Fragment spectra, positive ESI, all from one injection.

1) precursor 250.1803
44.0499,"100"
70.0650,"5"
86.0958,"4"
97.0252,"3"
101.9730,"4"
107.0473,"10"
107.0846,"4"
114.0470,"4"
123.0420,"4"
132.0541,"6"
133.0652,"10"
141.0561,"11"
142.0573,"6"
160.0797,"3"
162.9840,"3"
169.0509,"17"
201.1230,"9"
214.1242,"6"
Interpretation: Formula candidates: C15H24NO2+ (35% of fragment height). Small ions: 44.0499 C2H6N+.

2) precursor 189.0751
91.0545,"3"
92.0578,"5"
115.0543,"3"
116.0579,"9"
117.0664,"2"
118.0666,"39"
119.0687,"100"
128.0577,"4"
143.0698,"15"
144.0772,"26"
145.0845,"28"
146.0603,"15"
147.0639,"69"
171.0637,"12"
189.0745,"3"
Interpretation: Likely siloxane background ion.

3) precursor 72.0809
42.0343,"63" [C2H4N+ (loss of C2H6)]
44.0502,"37" [C2H6N+ (loss of C2H4)]
55.0181,"4"
55.0549,"19" [C4H7+ (loss of NH3)]
55.3927,"2"
55.9571,"12"
56.0503,"61" [C3H6N+ (loss of CH4)]
57.0580,"100"
72.0810,"34" [C4H10N+ (precursor)]
Interpretation: Likely formula C4H9N ([M+H]+, ion C4H10N+).

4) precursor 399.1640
43.0541,"2" [C3H7+]
72.0793,"2"
84.0445,"2"
98.0599,"2"
110.0731,"2"
129.1007,"2"
158.1162,"2"
195.0368,"5" [C6H8N2NaO4+]
199.0252,"2"
206.0905,"2"
223.0938,"6" [C10H16NaO4+]
245.0877,"5" [C8H13N4O5+]
252.0954,"56" [C9H15N3NaO4+]
253.1010,"2"
307.0792,"2"
314.1199,"2"
342.1051,"6" [C15H17N3NaO5+ (loss of C3H7N)]
399.1642,"100" [C18H24N4NaO5+ (precursor)]
Interpretation: Likely formula C18H24N4O5 ([M+Na]+, ion C18H24N4NaO5+). This ion alone may not settle the call.

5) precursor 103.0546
51.0236,"30" [C4H3+ (loss of C4H4)]
72.9373,"4"
75.0223,"3"
77.0387,"100" [C6H5+ (loss of C2H2)]
103.0547,"18" [C8H7+ (precursor)]
Interpretation: Best ion formula, uncertain: C8H7+.

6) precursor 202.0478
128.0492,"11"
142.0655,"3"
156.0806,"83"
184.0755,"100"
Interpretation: Small ions: 128.0492 C9H6N+.

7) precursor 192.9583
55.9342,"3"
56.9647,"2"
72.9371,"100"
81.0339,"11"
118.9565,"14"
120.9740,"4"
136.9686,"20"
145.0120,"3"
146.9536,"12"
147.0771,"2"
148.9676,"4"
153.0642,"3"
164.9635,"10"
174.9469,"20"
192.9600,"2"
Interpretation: Likely inorganic or metal-containing ion.

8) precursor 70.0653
41.0388,"10" [C3H5+ (loss of CH3N)]
42.0345,"5" [C2H4N+ (loss of C2H4)]
43.0173,"2"
43.0403,"2"
43.0534,"2" [C3H7+ (loss of HCN)]
44.0496,"9" [C2H6N+ (loss of C2H2)]
53.0390,"12" [C4H5+ (loss of NH3)]
55.0402,"2"
58.8924,"1"
68.0495,"14"
70.0652,"100" [C4H8N+ (precursor)]
Interpretation: Best ion formula, uncertain: C4H8N+.

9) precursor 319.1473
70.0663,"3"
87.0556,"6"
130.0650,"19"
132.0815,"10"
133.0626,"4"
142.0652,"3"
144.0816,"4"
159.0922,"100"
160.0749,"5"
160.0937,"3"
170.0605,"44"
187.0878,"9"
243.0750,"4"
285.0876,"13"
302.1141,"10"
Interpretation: Small ions: 130.0650 C9H8N+, 87.0556 C3H7N2O+. Possible markers: 130.0650 (indole methylene).

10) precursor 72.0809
41.0388,"8" [C3H5+ (loss of CH5N)]
42.0340,"58" [C2H4N+ (loss of C2H6)]
44.0496,"8" [C2H6N+ (loss of C2H4)]
53.0383,"5"
55.0546,"59" [C4H7+ (loss of NH3)]
56.0495,"53" [C3H6N+ (loss of CH4)]
57.0578,"100"
70.0664,"7"
72.0805,"16" [C4H10N+ (precursor)]
Interpretation: Likely formula C4H9N ([M+H]+, ion C4H10N+).

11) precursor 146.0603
57.9348,"15"
62.9808,"2"
65.0372,"3"
71.9525,"5"
73.0637,"2"
81.0323,"3"
91.0538,"62" [C7H7+ (loss of C2HNO)]
113.9631,"2"
117.0561,"13"
118.0647,"100" [C8H8N+ (loss of CO)]
128.0493,"20" [C9H6N+ (loss of H2O)]
146.0605,"17" [C9H8NO+ (precursor)]
Interpretation: Best ion formula, uncertain: C9H8NO+. This spectrum alone may not be enough to confirm it.

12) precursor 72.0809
42.0342,"52" [C2H4N+ (loss of C2H6)]
43.0168,"2"
43.9513,"2"
44.0498,"16" [C2H6N+ (loss of C2H4)]
55.0181,"9"
55.0546,"55" [C4H7+ (loss of NH3)]
56.0491,"19" [C3H6N+ (loss of CH4)]
56.6461,"2"
56.9663,"3"
57.0579,"100"
57.0861,"2"
72.0810,"42" [C4H10N+ (precursor)]
Interpretation: Likely formula C4H9N ([M+H]+, ion C4H10N+).

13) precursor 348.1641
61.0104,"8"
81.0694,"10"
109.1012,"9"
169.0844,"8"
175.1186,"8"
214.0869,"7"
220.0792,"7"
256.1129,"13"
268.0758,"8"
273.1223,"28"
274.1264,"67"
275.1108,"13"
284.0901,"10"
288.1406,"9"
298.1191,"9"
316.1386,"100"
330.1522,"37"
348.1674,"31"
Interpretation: Losses from the precursor: H2O to 330.1522. Small ions: 109.1012 C8H13+, 81.0694 C6H9+.

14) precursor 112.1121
41.0391,"100" [C3H5+ (loss of C4H9N)]
43.0547,"7" [C3H7+ (loss of C4H7N)]
44.0505,"11"
55.0547,"7" [C4H7+ (loss of C3H7N)]
55.9344,"11"
56.0501,"52" [C3H6N+ (loss of C4H8)]
66.0342,"3"
67.0550,"10" [C5H7+ (loss of C2H7N)]
69.0700,"38" [C5H9+ (loss of C2H5N)]
70.0644,"7" [C4H8N+ (loss of C3H6)]
70.9414,"6"
70.9595,"5"
70.9808,"4"
71.9291,"13"
81.9372,"5"
95.0241,"12"
95.0867,"6"
112.1122,"8" [C7H14N+ (precursor)]
Interpretation: Likely formula C7H13N ([M+H]+, ion C7H14N+).

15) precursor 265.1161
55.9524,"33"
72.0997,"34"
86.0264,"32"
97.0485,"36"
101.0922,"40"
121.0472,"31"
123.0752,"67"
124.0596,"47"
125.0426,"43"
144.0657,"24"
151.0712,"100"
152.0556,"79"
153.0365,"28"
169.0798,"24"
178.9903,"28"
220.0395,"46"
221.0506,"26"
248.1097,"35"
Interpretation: Small ions: 144.0657 C6H10NO3+.

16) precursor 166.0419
55.0176,"3"
58.0732,"3"
63.0223,"3"
67.0025,"2"
69.0719,"4"
103.0552,"7"
120.0798,"3"
125.0161,"5" [C7H6Cl+ (loss of C2H3N)]
130.0649,"26" [C9H8N+ (loss of HCl)]
131.0729,"100" [C9H9N+•]
132.0786,"3"
150.0221,"3"
151.0158,"3"
166.0418,"34" [C9H9ClN+ (precursor)]
Interpretation: Best ion formula, uncertain: C9H9ClN+. This spectrum alone may not be enough to confirm it.

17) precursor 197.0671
42.0347,"12" [C2H4N+]
69.0459,"10"
71.0244,"3"
112.0507,"4"
121.0292,"3"
122.0315,"4"
134.0977,"2"
140.0458,"100" [C5H6N3O2+ (loss of C2H3NO)]
166.0253,"5" [C6H4N3O3+ (loss of CH5N)]
179.0566,"2"
182.0446,"8"
197.0680,"26" [C7H9N4O3+ (precursor)]
Interpretation: Best ion formula, uncertain: C7H9N4O3+. This spectrum alone may not be enough to confirm it.

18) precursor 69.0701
41.0030,"6"
41.0388,"100" [C3H5+ (loss of C2H4)]
54.0338,"2"
Interpretation: Best ion formula, uncertain: C5H9+. A better scan would help confirm this.

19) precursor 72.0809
42.0342,"100" [C2H4N+ (loss of C2H6)]
43.0186,"3"
44.0499,"27" [C2H6N+ (loss of C2H4)]
53.0386,"6"
55.0548,"74" [C4H7+ (loss of NH3)]
55.9346,"18"
55.9572,"4"
56.0492,"50" [C3H6N+ (loss of CH4)]
57.0573,"87"
72.0809,"56" [C4H10N+ (precursor)]
Interpretation: Likely formula C4H9N ([M+H]+, ion C4H10N+).

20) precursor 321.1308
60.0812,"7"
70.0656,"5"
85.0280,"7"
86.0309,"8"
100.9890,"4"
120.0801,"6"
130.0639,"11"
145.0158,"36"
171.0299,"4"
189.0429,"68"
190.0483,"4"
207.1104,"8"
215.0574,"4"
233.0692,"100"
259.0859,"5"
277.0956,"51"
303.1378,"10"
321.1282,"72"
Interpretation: Small ions: 120.0801 C8H10N+, 85.0280 C4H5O2+, 60.0812 C3H10N+.

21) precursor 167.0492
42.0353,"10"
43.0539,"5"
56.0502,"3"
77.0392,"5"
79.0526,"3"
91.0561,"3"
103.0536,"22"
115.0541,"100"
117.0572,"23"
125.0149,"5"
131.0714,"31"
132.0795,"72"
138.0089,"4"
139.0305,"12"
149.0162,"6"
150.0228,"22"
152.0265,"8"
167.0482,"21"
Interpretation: Losses from the precursor: NH3 to 150.0228, HCl to 131.0714. Small ions: 103.0536 C8H7+, 77.0392 C6H5+, 43.0539 C3H7+.

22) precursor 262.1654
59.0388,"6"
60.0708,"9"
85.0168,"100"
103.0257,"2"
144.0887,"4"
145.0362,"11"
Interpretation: Ion formula C12H24NO5+; adduct and structure open. A better scan would help confirm this.

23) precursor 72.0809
42.0345,"36" [C2H4N+ (loss of C2H6)]
44.0497,"9" [C2H6N+ (loss of C2H4)]
53.0391,"11"
55.0546,"59" [C4H7+ (loss of NH3)]
55.9345,"3"
55.9563,"6"
56.0500,"68" [C3H6N+ (loss of CH4)]
57.0580,"100"
58.0651,"3"
72.0828,"16"
Interpretation: Likely formula C4H9N ([M+H]+, ion C4H10N+).

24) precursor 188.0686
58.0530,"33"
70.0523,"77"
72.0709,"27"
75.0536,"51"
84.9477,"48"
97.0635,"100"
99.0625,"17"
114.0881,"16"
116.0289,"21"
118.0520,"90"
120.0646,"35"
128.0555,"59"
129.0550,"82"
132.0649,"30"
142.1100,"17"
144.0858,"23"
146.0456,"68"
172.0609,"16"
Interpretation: Small ions: 129.0550 C6H9O3+.

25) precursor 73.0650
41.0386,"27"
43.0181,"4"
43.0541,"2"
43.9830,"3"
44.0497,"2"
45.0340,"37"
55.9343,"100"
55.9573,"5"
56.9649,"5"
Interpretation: Likely formula C4H8O ([M+H]+, ion C4H9O+).

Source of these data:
Source: Homo sapiens
Mass spectrometer: 6545 Q-TOF LC/MS
Dose: 40 uL injection
Study: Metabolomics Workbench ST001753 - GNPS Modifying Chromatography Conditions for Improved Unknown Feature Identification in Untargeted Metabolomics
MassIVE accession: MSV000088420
